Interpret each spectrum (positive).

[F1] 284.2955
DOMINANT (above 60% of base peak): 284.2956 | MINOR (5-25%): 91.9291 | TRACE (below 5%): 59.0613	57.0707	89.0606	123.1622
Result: Best ion formula, uncertain: C18H38NO+. tR 6.4 min.

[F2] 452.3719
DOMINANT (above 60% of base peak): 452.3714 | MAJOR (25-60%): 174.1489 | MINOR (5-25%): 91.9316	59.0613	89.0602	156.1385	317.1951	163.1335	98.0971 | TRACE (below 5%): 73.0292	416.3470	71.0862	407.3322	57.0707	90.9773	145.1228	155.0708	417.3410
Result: Ion C25H51NNaO4+, likely [M+Na]+ of C25H51NO4; structure open. Likely class: Fatty Acyls. This ion alone may not settle the call. tR 6.3 min.
Assigned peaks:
- 57.0707 = C4H9+
- 71.0862 = C5H11+
- 73.0292 = C3H5O2+
- 98.0971 = C6H12N+
- 145.1228 = C8H17O2+
- 155.0708 = C8H11O3+
- 156.1385 = C9H18NO+
- 163.1335 = C8H19O3+
- 174.1489 = C9H20NO2+
- 452.3714 = C25H51NNaO4+ precursor

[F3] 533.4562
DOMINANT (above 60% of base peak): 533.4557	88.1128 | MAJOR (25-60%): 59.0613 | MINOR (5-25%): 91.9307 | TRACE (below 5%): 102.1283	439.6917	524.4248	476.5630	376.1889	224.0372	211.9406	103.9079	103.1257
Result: The ion is C32H62NaO4+. This ion alone may not settle the call. Some main peaks are unassigned, so the spectrum may be mixed. tR 6.4 min.

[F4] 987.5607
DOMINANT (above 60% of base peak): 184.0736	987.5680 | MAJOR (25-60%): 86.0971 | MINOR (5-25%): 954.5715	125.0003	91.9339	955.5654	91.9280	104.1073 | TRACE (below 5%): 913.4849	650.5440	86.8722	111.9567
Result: Low-mass fragments fit 104.1073 C5H14NO+, 86.0971 C5H12N+. tR 6.3 min.

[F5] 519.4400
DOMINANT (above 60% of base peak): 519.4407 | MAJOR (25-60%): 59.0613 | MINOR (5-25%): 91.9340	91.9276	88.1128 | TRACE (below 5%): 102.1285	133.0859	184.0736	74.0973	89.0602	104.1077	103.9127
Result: Best ion formula, uncertain: C31H60NaO4+. This ion alone may not settle the call. tR 6.4 min.

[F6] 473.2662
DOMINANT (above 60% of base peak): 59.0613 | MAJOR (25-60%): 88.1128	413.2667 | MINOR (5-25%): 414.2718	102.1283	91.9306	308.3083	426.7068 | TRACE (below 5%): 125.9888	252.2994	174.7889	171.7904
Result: Low-mass fragments fit 102.1283 C6H16N+, 88.1128 C5H14N+, 59.0613 C2H7N2+. tR 6.4 min.

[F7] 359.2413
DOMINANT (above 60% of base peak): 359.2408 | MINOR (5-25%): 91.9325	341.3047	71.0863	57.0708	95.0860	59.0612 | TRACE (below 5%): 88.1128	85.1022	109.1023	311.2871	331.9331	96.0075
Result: The ion is C17H36NaO6+. This ion alone may not settle the call. tR 6.4 min.

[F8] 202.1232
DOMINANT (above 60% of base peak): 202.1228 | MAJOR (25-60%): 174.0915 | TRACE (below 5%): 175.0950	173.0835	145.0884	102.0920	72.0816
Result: Tentatively 6-ethoxy-2,4-dimethylquinoline, CCOc1ccc2nc(C)cc(C)c2c1 (C13H15NO, [M+H]+). tR 6.3 min.
Ranked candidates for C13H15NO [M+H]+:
- 6-ethoxy-2,4-dimethylquinoline, CCOc1ccc2nc(C)cc(C)c2c1: 0.66
- not listed: 0.34
Assigned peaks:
- 174.0915 = C11H12NO+ (loss of C2H4)
- 202.1228 = C13H16NO+ precursor

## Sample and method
Species: Homo sapiens
Acquired on: Q-Exactive
Study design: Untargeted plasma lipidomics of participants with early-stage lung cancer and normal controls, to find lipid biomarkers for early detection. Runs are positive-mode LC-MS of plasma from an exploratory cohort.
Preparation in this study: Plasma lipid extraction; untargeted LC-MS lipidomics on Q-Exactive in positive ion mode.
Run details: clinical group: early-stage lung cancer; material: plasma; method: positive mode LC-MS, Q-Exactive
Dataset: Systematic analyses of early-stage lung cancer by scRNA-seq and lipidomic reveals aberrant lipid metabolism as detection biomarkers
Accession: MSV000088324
